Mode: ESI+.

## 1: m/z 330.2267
[74.0971, 100] [127.0756, 86](C7H11O2+) [209.1172, 43] [99.0445, 20](C5H7O2+) [251.1641, 19](C15H23O3+) [149.0598, 18](C9H9O2+) [189.1277, 16] [191.1068, 15] [249.1492, 15](C15H21O3+) [105.0702, 15](C8H9+) [109.0651, 14](C7H9O+) [123.0805, 14](C8H11O+) [127.1118, 12](C8H15O+) [121.1014, 11](C9H13+)
Result: Tentative composition C17H32NO5+. A better scan would help confirm this. (p = 0.87). Elutes at 2.7 min.

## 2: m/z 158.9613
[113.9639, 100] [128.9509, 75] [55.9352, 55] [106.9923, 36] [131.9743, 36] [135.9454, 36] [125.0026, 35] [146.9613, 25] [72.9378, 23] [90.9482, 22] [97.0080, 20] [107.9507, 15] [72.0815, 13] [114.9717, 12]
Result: Reads as inorganic or metal-containing ion. (p = 0.80). Elutes at 2.7 min.

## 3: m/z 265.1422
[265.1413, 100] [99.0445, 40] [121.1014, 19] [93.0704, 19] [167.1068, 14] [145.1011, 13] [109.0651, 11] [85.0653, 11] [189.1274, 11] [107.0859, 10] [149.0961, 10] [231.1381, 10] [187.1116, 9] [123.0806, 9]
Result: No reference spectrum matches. No confident formula. Small ions: 149.0961 C10H13O+, 123.0806 C8H11O+, 121.1014 C9H13+, 109.0651 C7H9O+, 107.0859 C8H11+, 99.0445 C5H7O2+, 93.0704 C7H9+, 85.0653 C5H9O+. Elutes at 2.8 min.

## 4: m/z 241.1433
[99.0445, 100](C5H7O2+) [59.0499, 48](C3H7O+) [125.0962, 46](C8H13O+) [107.0858, 37](C8H11+) [71.0498, 17](C4H7O+) [165.0909, 10](C10H13O2+) [143.1066, 9](C8H15O2+) [123.0806, 7](C8H11O+) [100.0478, 6] [121.1014, 5](C9H13+) [109.0649, 5](C7H9O+) [83.0497, 4](C5H7O+) [126.0994, 4] [127.0755, 4]
Result: C13H21O4+; most likely C13H20O4 as [M+H]+. No structure assigned. (p = 0.86). Elutes at 2.7 min.
Possible structures for C13H20O4 [M+H]+ (probability): 0.13 6,6-dimethylundecane-2,5,7,10-tetrone, CC(=O)CCC(=O)C(C)(C)C(=O)CCC(C)=O (in silico); 0.08 tridecane-2,5,9,12-tetrone, CC(=O)CCC(=O)CCCC(=O)CCC(C)=O; 0.03 CC12CCC3(OO1)C(C)(C)CCC(=O)C3(C)O2; 0.76 other

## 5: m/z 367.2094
[367.2089, 100](C18H32NaO6+ (precursor)) [251.1253, 40](C12H20NaO4+) [309.1674, 15](C15H26NaO5+) [252.1286, 11] [233.0759, 8] [99.0445, 8](C5H7O2+) [291.1565, 7](C15H24NaO4+) [349.1985, 7] [91.8871, 6] [123.0804, 5](C8H11O+) [93.0706, 5](C7H9+) [310.1721, 4] [109.0651, 4](C7H9O+) [97.0652, 4](C6H9O+)
Result: Tentative composition C18H32NaO6+. A better scan would help confirm this. (p = 0.78). Elutes at 3.2 min.

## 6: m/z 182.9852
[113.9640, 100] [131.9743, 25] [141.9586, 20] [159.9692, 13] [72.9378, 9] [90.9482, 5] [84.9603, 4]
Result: Reads as inorganic or metal-containing ion. (p = 0.80). Elutes at 3.5 min.

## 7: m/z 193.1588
[135.0442, 100] [135.1167, 84](C10H15+) [85.0654, 82](C5H9O+) [81.0705, 65](C6H9+) [133.1013, 51](C10H13+) [93.0704, 50](C7H9+) [121.1013, 45](C9H13+) [170.9731, 42] [105.0703, 40](C8H9+) [58.0659, 40] [107.0859, 40](C8H11+) [149.0598, 37] [151.1119, 36](C10H15O+) [149.1326, 36](C11H17+)
Result: The ion is C13H21O+. (p = 1.00). Elutes at 3.4 min.
Possible structures for C13H20O [M+H]+ (probability): 0.10 beta-ionone, CC(=O)C=CC1=C(C)CCCC1(C)C; 0.90 other

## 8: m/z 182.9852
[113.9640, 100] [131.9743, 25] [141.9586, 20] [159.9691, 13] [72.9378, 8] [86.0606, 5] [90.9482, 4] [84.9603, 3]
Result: Reads as inorganic or metal-containing ion. (p = 0.80). Elutes at 3.0 min.

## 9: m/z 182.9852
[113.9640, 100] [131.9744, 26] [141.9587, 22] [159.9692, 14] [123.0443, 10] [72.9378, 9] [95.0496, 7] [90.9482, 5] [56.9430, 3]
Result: Reads as inorganic or metal-containing ion. (p = 0.80). Elutes at 2.6 min.

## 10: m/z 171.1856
[100.1125, 100](C6H14N+) [142.1464, 85] [109.1015, 77] [67.0549, 37](C5H7+) [155.1066, 26] [113.1076, 24](C6H13N2+) [148.9770, 20] [171.1855, 16](C10H23N2+ (precursor)) [130.9664, 15] [95.0860, 15] [72.0814, 12](C4H10N+) [119.0857, 10] [143.1496, 8] [137.0961, 8]
Result: C10H23N2+; most likely C10H22N2 as [M+H]+. No structure assigned. (p = 0.84). Elutes at 3.1 min.

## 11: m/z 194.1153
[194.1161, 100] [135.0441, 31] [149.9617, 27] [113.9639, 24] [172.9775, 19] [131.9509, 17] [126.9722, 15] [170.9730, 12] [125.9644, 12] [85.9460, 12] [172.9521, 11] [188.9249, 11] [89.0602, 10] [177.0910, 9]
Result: Reads as inorganic or metal-containing ion. A better scan would help confirm this. (p = 0.78). Elutes at 2.7 min.

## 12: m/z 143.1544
[114.1154, 100] [100.1125, 60](C6H14N+) [84.9603, 37] [121.9664, 27] [72.0814, 22](C4H10N+) [79.0185, 20] [120.0238, 16] [143.1543, 12](C8H19N2+ (precursor)) [85.0766, 10](C4H9N2+) [88.0237, 10] [103.9560, 7] [122.0194, 7] [115.1188, 6] [102.9707, 6]
Result: C8H19N2+; most likely C8H18N2 as [M+H]+. No structure assigned. (p = 0.74). Elutes at 3.4 min.

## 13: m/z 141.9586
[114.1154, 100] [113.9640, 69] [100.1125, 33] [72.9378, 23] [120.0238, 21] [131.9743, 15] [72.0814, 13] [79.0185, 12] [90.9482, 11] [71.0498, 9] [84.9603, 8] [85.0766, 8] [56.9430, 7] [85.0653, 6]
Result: Likely iron adduct ion: FeC3H4NO2+. A better scan would help confirm this. (p = 0.95). Elutes at 2.8 min.

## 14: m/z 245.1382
[198.1852, 100] [125.0963, 82](C8H13O+) [97.1016, 65](C7H13+) [245.1384, 62](C12H21O5+ (precursor)) [189.1123, 60](C9H17O4+) [124.0872, 59] [227.1277, 32](C12H19O4+) [169.0857, 32](C9H13O3+) [171.1015, 28](C9H15O3+) [109.0651, 27](C7H9O+) [83.0861, 22](C6H11+) [199.1888, 19] [107.0859, 17](C8H11+) [55.0550, 16](C4H7+)
Result: The ion is C12H21O5+. (p = 0.96). Elutes at 2.9 min.

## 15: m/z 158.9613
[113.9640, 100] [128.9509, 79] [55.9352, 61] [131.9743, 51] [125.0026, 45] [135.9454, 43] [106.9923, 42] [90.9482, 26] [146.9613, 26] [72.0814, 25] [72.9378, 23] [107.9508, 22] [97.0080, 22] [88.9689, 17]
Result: Reads as inorganic or metal-containing ion. (p = 0.80). Elutes at 2.9 min.

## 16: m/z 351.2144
[351.2141, 100](C18H32NaO5+ (precursor)) [235.0940, 17](C11H16NaO4+) [217.0811, 6] [91.8881, 5] [125.0963, 3](C8H13O+) [251.1257, 3](C12H20NaO4+) [81.0706, 3](C6H9+) [109.0652, 3](C7H9O+) [123.0810, 3](C8H11O+) [293.1360, 3](C14H22NaO5+) [107.0860, 2](C8H11+) [90.9771, 2] [80.9484, 2] [99.0446, 2](C5H7O2+)
Result: Tentative composition C18H32NaO5+. A better scan would help confirm this. (p = 0.79). Elutes at 3.3 min.

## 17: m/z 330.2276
[277.1797, 100](C17H25O3+) [213.1121, 64](C11H17O4+) [167.1431, 56](C11H19O+) [125.0598, 53](C7H9O2+) [195.1017, 39] [149.0598, 31](C9H9O2+) [107.0857, 29](C8H11+) [149.1328, 28](C11H17+) [278.1838, 27] [109.1018, 27](C8H13+) [153.0913, 23](C9H13O2+) [167.1071, 23](C10H15O2+) [123.0809, 22](C8H11O+) [149.0964, 21](C10H13O+)
Result: C17H32NO5+; most likely C17H28O5 as [M+NH4]+. No structure assigned. (p = 0.88). Elutes at 3.2 min.

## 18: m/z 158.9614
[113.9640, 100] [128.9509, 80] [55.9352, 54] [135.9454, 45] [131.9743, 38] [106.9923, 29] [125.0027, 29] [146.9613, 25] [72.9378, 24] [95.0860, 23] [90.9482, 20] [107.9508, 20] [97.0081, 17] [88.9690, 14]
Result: Reads as inorganic or metal-containing ion. (p = 0.80). Elutes at 2.5 min.

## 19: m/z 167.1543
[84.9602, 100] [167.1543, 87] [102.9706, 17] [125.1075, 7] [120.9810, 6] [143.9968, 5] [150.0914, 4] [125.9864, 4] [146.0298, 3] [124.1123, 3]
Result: Tentative composition C10H19N2+. The call may need more than this one scan. Some main peaks are unassigned, so the spectrum may be mixed. Elutes at 3.3 min.

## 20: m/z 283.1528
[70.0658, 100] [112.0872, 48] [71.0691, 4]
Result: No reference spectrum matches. No confident formula. Small ions: 112.0872 C5H10N3+, 70.0658 C4H8N+. Possible markers: 70.0658 (proline immonium). Elutes at 2.7 min.

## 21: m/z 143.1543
[114.1154, 100] [100.1125, 50](C6H14N+) [84.9602, 44] [121.9663, 24] [120.0238, 21] [72.0814, 18](C4H10N+) [143.1543, 14](C8H19N2+ (precursor)) [79.0184, 14] [85.0765, 9](C4H9N2+) [102.9706, 8] [122.0194, 8] [88.0236, 8] [115.1188, 7] [103.9559, 6]
Result: C8H19N2+; most likely C8H18N2 as [M+H]+. No structure assigned. (p = 0.73). Elutes at 2.9 min.

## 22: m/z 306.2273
[137.0458, 100](C4H9O5+) [97.0653, 24](C6H9O+) [71.0863, 24](C5H11+) [130.0501, 24](C5H8NO3+) [121.0649, 22](C8H9O+) [111.0808, 21](C7H11O+) [81.0705, 20](C6H9+) [101.0600, 16](C5H9O2+) [84.0450, 16](C4H6NO+) [123.0807, 15](C8H11O+) [155.1070, 15](C9H15O2+) [149.0964, 14](C10H13O+) [133.1013, 14](C10H13+) [125.0964, 14](C8H13O+)
Result: Tentative composition C15H32NO5+. A better scan would help confirm this. (p = 0.69). Elutes at 3.0 min.

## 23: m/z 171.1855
[100.1125, 100](C6H14N+) [142.1465, 82] [109.1015, 54] [67.0549, 32](C5H7+) [113.1076, 24](C6H13N2+) [171.1855, 17](C10H23N2+ (precursor)) [148.9770, 16] [72.0814, 13](C4H10N+) [130.9665, 13] [155.1066, 10] [86.0969, 8](C5H12N+) [143.1497, 7] [101.1158, 6] [128.1436, 5](C8H18N+)
Result: C10H23N2+; most likely C10H22N2 as [M+H]+. No structure assigned. (p = 0.84). Elutes at 3.3 min.

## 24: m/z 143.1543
[114.1154, 100] [100.1125, 55](C6H14N+) [84.9603, 34] [121.9663, 24] [72.0814, 23](C4H10N+) [120.0238, 17] [79.0185, 16] [143.1543, 14](C8H19N2+ (precursor)) [97.1016, 10](C7H13+) [85.0766, 10](C4H9N2+) [55.0550, 9](C4H7+) [102.9707, 7] [103.9560, 7] [115.1187, 6]
Result: C8H19N2+; most likely C8H18N2 as [M+H]+. No structure assigned. (p = 0.73). Elutes at 3.3 min.

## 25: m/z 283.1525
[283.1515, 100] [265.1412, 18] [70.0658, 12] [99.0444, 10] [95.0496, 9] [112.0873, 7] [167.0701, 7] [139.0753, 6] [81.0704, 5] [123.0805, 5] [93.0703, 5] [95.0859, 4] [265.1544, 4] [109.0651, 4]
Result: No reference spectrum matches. No confident formula. Small ions: 123.0805 C8H11O+, 112.0873 C5H10N3+, 109.0651 C7H9O+, 99.0444 C5H7O2+, 95.0859 C7H11+, 93.0703 C7H9+, 81.0704 C6H9+. Elutes at 2.5 min.

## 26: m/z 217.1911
[95.0860, 100](C7H11+) [139.1118, 99](C9H15O+) [155.1066, 85] [109.1016, 84](C8H13+) [173.1172, 73] [61.0404, 64] [113.0964, 61](C7H13O+) [176.9719, 51] [172.1330, 44](C9H18NO2+) [93.0704, 41](C7H9+) [157.1222, 39](C9H17O2+) [172.9522, 38] [121.1014, 32](C9H13+) [67.0550, 29](C5H7+)
Result: Tentative composition C11H25N2O2+. This ion alone may not settle the call. (p = 0.71). Elutes at 2.8 min.

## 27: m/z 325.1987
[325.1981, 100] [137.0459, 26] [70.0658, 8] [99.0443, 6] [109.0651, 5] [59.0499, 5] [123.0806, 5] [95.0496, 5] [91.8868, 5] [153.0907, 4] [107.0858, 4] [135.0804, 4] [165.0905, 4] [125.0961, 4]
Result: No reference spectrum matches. No confident formula. Small ions: 137.0459 C5H5N4O+, 125.0961 C8H13O+, 123.0806 C8H11O+, 109.0651 C7H9O+, 107.0858 C8H11+, 99.0443 C5H7O2+, 95.0496 C6H7O+. Elutes at 2.8 min.

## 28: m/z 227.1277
[121.1014, 100](C9H13+) [90.9771, 71] [163.9404, 49] [95.0860, 46](C7H11+) [163.1118, 43](C11H15O+) [79.0548, 38](C6H7+) [109.1016, 38](C8H13+) [93.0703, 36](C7H9+) [139.1118, 36](C9H15O+) [81.0705, 34](C6H9+) [95.0497, 33](C6H7O+) [123.0807, 32](C8H11O+) [107.0859, 29](C8H11+) [67.0550, 27](C5H7+)
Result: C12H19O4+; most likely C12H18O4 as [M+H]+. No structure assigned. (p = 0.84). Elutes at 3.1 min.

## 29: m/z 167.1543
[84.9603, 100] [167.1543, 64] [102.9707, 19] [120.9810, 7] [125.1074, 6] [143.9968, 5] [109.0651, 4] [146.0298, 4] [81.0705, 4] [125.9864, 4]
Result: Tentative composition C10H19N2+. The call may need more than this one scan. Some main peaks are unassigned, so the spectrum may be mixed. Elutes at 3.0 min.

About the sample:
Species: Homo sapiens
Mass spectrometer: Q Exactive
Study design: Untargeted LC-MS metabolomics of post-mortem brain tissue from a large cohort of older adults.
Material: brain tissue
Title: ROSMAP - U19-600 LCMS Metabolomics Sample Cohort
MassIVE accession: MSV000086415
